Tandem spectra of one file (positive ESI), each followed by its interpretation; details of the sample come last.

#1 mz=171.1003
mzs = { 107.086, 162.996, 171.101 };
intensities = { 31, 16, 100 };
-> Best ion formula, uncertain: C9H15O3+. Possibly formed in the source. Elutes at 2.2 min.
Peak assignments: 107.086: C8H11+ (loss of CH2O2 + H2O); 171.101: C9H15O3+ (precursor)

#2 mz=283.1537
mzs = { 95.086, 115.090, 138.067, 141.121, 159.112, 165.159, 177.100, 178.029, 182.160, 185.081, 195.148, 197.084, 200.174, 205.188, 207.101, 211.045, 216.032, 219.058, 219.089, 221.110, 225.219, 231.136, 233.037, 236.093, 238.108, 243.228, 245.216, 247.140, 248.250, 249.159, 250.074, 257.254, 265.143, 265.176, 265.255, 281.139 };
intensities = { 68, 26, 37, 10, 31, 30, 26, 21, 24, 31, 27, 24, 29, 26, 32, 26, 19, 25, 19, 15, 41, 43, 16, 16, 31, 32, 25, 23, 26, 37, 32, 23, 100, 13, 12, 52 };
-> Losses from the precursor: H2O to 265.143. Candidate ion formulas, none certain: C15H23O5+, score 0.76; C16H19N4O+, score 0.10. If right, neutral C15H22O5, [M+H]+. If C15H23O5+: fragment formulas: 265.143 C15H21O4+, 207.101 C12H15O3+, 185.081 C9H13O4+, 95.086 C7H11+. Elutes at 2.3 min.

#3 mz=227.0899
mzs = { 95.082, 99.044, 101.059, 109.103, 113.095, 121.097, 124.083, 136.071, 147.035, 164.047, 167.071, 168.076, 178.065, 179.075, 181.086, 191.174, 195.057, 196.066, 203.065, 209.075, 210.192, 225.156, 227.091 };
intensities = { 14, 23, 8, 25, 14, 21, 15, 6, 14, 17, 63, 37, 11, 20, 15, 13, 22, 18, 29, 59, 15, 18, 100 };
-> Ion formula C11H15O5+; adduct and structure open. A better scan would help confirm this. Elutes at 2.3 min.

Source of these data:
Source: Homo sapiens
Acquired on: maXis
Study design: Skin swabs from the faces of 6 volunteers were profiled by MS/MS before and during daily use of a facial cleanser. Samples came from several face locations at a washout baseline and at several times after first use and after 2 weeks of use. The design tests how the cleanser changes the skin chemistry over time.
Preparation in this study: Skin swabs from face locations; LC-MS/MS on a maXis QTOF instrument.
Material: facial skin swab
Time: day 14, 24 hours after use
Treatment: Colgate facial cleanser
Project: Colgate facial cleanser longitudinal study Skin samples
